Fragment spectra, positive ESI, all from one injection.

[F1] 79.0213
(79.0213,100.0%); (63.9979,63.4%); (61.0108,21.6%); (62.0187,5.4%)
[M+H]+ of C2H6OS: Dimethyl sulfoxide, C[S+](C)[O-]. It comes off at 16.5 min.
Candidates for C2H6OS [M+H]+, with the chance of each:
  Dimethyl sulfoxide, C[S+](C)[O-] (90%)
  something else (10%)
Fragment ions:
  79.0213: precursor
  61.0108: C2H5S+

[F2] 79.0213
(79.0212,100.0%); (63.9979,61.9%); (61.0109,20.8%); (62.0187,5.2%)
[M+H]+ of C2H6OS: Dimethyl sulfoxide, C[S+](C)[O-]. It comes off at 16.3 min.
Candidates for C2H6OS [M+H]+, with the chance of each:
  Dimethyl sulfoxide, C[S+](C)[O-] (90%)
  something else (10%)
Fragment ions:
  79.0212: precursor
  61.0109: C2H5S+

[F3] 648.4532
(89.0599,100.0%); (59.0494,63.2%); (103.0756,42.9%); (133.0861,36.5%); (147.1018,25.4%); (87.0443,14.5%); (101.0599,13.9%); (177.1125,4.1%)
C30H66NO13+; most likely C30H62O13 as [M+NH4]+. No structure assigned. It comes off at 16.3 min.
Fragment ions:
  177.1125: C8H17O4+
  147.1018: C7H15O3+
  133.0861: C6H13O3+
  103.0756: C5H11O2+
  101.0599: C5H9O2+
  89.0599: C4H9O2+
  87.0443: C4H7O2+
  59.0494: C3H7O+

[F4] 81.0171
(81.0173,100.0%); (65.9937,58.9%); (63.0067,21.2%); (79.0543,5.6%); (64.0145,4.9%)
Losses from the precursor: H2O to 63.0067. Formula: undetermined. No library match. It comes off at 16.4 min.

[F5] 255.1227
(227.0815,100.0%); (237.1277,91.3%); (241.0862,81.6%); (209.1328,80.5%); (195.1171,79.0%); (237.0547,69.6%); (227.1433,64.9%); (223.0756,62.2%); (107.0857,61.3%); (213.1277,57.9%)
Ion formula probably C13H19O5+. A better scan would help confirm this. It comes off at 16.5 min.

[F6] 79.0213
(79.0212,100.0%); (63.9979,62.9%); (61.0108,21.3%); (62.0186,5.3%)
[M+H]+ of C2H6OS: Dimethyl sulfoxide, C[S+](C)[O-]. It comes off at 16.2 min.
Candidates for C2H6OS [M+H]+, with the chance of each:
  Dimethyl sulfoxide, C[S+](C)[O-] (90%)
  something else (10%)
Fragment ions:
  79.0212: precursor
  61.0108: C2H5S+

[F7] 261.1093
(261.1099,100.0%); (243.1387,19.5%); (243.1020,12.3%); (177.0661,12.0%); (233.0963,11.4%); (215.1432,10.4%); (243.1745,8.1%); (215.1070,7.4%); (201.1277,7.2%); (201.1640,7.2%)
Ion formula probably C13H18NaO4+. A better scan would help confirm this. It comes off at 16.4 min.

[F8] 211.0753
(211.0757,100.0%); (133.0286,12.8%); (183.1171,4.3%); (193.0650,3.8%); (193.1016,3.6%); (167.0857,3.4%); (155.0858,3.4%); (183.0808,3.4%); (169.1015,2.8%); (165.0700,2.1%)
C14H11O2+; most likely C14H10O2 as [M+H]+. No structure assigned. It comes off at 16.3 min.
Candidates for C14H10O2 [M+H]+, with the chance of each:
  3 - Phenylphthalide, O=C1OC(c2ccccc2)c2ccccc21 (42%)
  something else (58%)
Fragment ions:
  211.0757: precursor
  193.0650: C14H9O+
  183.0808: C13H11O+
  167.0857: C13H11+
  165.0700: C13H9+
  155.0858: C12H11+
  133.0286: C8H5O2+

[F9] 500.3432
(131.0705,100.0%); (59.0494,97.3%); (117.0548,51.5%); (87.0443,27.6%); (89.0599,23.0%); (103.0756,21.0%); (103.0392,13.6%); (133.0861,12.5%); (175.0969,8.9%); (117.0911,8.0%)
C23H50NO10+; most likely C23H46O10 as [M+NH4]+. No structure assigned. It comes off at 16.4 min.
Candidates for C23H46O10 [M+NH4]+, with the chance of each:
  CC(O)COC(C)COC(C)COC(C)COC(C)COC(C)COC(C)COCC(=O)O (in silico) (14%)
  CC(CO)OCC(C)OCC(C)OCC(C)OCC(C)OCC(C)OCC(C)OCC(=O)O (in silico) (4%)
  something else (82%)
Fragment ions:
  175.0969: C8H15O4+
  133.0861: C6H13O3+
  131.0705: C6H11O3+
  117.0911: C6H13O2+
  117.0548: C5H9O3+
  103.0756: C5H11O2+
  103.0392: C4H7O3+
  89.0599: C4H9O2+
  87.0443: C4H7O2+
  59.0494: C3H7O+

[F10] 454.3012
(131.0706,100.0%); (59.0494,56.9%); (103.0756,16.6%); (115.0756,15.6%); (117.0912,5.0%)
Ion formula probably C21H44NO9+. It comes off at 16.5 min.
Fragment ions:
  131.0706: C6H11O3+
  117.0912: C6H13O2+
  115.0756: C6H11O2+
  103.0756: C5H11O2+
  59.0494: C3H7O+

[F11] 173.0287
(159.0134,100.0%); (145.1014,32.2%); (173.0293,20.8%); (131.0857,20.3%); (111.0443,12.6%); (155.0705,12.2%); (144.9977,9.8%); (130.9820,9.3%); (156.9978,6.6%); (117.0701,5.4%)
Low-mass fragments fit 111.0443 C6H7O2+. Formula: undetermined. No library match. It comes off at 16.1 min.

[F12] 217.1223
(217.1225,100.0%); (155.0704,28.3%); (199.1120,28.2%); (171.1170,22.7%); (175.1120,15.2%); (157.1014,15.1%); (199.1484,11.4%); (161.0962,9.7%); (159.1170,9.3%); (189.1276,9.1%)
Ion formula C14H17O2+; adduct and structure open. It comes off at 16.3 min.
Fragment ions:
  217.1225: precursor
  199.1120: C14H15O+
  189.1276: C13H17O+
  175.1120: C12H15O+
  171.1170: C13H15+
  161.0962: C11H13O+
  159.1170: C12H15+
  157.1014: C12H13+

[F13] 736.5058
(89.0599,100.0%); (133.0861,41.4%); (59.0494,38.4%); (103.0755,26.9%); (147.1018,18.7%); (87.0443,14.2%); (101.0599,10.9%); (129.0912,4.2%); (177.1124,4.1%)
Low-mass fragments fit 147.1018 C7H15O3+, 133.0861 C6H13O3+, 103.0755 C5H11O2+, 101.0599 C5H9O2+, 89.0599 C4H9O2+, 87.0443 C4H7O2+, 59.0494 C3H7O+. Possible markers: 133.0861 (polyethylene glycol unit), 89.0599 (polyethylene glycol unit). Formula: undetermined. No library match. It comes off at 16.4 min.

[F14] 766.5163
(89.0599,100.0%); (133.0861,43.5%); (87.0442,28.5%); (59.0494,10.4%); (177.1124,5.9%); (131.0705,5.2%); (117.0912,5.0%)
C35H76NO16+; most likely C35H72O16 as [M+NH4]+. No structure assigned. It comes off at 16.3 min.
Fragment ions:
  177.1124: C8H17O4+
  133.0861: C6H13O3+
  131.0705: C6H11O3+
  117.0912: C6H13O2+
  89.0599: C4H9O2+
  87.0442: C4H7O2+
  59.0494: C3H7O+

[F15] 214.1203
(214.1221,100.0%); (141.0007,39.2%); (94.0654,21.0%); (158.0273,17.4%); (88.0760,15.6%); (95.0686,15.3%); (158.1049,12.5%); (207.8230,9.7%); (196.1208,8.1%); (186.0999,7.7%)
Ion formula C12H17NNaO+; adduct and structure open. Another ion of the same compound would help confirm this. It comes off at 16.4 min.

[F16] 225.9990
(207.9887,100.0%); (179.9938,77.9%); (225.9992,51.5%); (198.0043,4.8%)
[M+H]+ of C9H7NO2S2, probably 2-(1,3-benzothiazol-2-ylsulfanyl)acetic acid, O=C(O)CSc1nc2ccccc2s1. It comes off at 16.1 min.
Candidates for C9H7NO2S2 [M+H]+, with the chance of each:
  2-(1,3-benzothiazol-2-ylsulfanyl)acetic acid, O=C(O)CSc1nc2ccccc2s1 (79%)
  something else (21%)
Fragment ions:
  225.9992: precursor
  207.9887: C9H6NOS2+
  198.0043: C8H8NOS2+
  179.9938: C8H6NS2+

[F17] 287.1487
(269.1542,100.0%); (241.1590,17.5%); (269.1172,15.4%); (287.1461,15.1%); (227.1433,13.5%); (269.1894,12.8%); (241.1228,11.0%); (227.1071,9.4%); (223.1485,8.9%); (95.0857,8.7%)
Ion formula probably C14H23O6+. This spectrum alone may not be enough to confirm it. It comes off at 16.5 min.

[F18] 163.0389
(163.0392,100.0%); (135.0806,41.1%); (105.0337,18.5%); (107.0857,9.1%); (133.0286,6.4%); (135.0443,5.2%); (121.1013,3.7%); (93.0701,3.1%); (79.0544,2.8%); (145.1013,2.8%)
Ion formula C9H7O3+; adduct and structure open. It comes off at 16.5 min.

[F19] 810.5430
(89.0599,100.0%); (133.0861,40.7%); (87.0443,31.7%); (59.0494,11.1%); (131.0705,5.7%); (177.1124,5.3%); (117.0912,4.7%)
Low-mass fragments fit 133.0861 C6H13O3+, 131.0705 C6H11O3+, 89.0599 C4H9O2+, 87.0443 C4H7O2+, 59.0494 C3H7O+. Possible markers: 133.0861 (polyethylene glycol unit), 89.0599 (polyethylene glycol unit). Formula: undetermined. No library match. It comes off at 16.3 min.

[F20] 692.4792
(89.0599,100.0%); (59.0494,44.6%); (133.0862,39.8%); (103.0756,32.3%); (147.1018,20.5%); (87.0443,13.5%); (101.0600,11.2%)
Ion formula probably C32H70NO14+. Likely class: Organooxygen compounds. It comes off at 16.4 min.
Candidates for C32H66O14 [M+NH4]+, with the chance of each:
  CC(CO)OCC(C)OCC(C)OCC(C)OCC(C)OCC(C)OCCOCCOCCOCCOCCOCCOCCO (in silico) (10%)
  something else (90%)
Fragment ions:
  147.1018: C7H15O3+
  133.0862: C6H13O3+
  103.0756: C5H11O2+
  101.0600: C5H9O2+
  89.0599: C4H9O2+
  87.0443: C4H7O2+
  59.0494: C3H7O+

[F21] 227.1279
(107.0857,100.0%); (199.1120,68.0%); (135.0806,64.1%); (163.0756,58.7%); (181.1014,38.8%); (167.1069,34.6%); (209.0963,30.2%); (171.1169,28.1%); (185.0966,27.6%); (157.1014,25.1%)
C12H19O4+; most likely C12H18O4 as [M+H]+. No structure assigned. It comes off at 16.5 min.

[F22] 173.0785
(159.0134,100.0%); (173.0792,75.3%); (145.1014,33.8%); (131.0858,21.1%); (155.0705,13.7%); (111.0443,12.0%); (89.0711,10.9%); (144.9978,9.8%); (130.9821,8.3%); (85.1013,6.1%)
Ion formula probably C6H14NaO4+. Another ion of the same compound would help confirm this. It comes off at 16.4 min.

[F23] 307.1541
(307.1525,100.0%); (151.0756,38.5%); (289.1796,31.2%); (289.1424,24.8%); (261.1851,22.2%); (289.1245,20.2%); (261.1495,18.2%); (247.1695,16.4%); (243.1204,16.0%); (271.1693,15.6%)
Losses from the precursor: CH2O2 to 261.1495. Formula: undetermined. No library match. It comes off at 16.2 min.

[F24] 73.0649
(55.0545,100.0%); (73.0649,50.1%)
C4H9O+; most likely C4H8O as [M+H]+. No structure assigned. Likely class: Organooxygen compounds. It comes off at 16.4 min.
Candidates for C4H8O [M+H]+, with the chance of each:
  Butanone, CCC(C)=O (47%)
  2-methylpropanal, CC(C)C=O (11%)
  something else (42%)
Fragment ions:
  73.0649: precursor
  55.0545: C4H7+

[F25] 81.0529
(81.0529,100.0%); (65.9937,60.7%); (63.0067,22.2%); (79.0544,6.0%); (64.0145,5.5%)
Ion formula probably C5H6N+. The selected precursor is its M+1 isotope peak. It comes off at 16.5 min.

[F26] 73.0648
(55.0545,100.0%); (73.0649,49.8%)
C4H9O+; most likely C4H8O as [M+H]+. No structure assigned. It comes off at 16.2 min.
Candidates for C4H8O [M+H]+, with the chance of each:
  Butanone, CCC(C)=O (47%)
  2-methylpropanal, CC(C)C=O (11%)
  something else (42%)
Fragment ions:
  73.0649: precursor
  55.0545: C4H7+

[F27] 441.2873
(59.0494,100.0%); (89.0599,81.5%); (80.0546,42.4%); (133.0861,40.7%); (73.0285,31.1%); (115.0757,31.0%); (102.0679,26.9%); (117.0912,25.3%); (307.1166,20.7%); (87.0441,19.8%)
Low-mass fragments fit 133.0861 C6H13O3+, 117.0912 C6H13O2+, 115.0757 C6H11O2+, 89.0599 C4H9O2+, 87.0441 C4H7O2+, 73.0285 C3H5O2+, 59.0494 C3H7O+. Possible markers: 133.0861 (polyethylene glycol unit), 89.0599 (polyethylene glycol unit). Formula: undetermined. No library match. It comes off at 16.5 min.

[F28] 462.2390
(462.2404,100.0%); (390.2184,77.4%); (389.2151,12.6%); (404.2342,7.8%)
Ion formula probably C20H38NaO10+. The selected precursor is its M+1 isotope peak. It comes off at 16.2 min.

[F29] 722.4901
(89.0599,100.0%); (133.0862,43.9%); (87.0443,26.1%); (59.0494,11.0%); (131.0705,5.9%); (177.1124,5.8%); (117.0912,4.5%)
Low-mass fragments fit 133.0862 C6H13O3+, 131.0705 C6H11O3+, 89.0599 C4H9O2+, 87.0443 C4H7O2+, 59.0494 C3H7O+. Possible markers: 133.0862 (polyethylene glycol unit), 89.0599 (polyethylene glycol unit). Formula: undetermined. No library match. It comes off at 16.3 min.

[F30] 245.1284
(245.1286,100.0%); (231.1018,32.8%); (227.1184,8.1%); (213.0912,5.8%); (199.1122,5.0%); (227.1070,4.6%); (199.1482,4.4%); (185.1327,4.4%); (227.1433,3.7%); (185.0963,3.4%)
Ion formula probably C14H17N2O2+. This spectrum alone may not be enough to confirm it. It comes off at 16.5 min.

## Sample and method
MS platform: Q Exactive HF
Method: LC-HRMS Q Exactive HF, positive mode
Setting: river, Luxembourg monitoring
Material: river surface water
Extract: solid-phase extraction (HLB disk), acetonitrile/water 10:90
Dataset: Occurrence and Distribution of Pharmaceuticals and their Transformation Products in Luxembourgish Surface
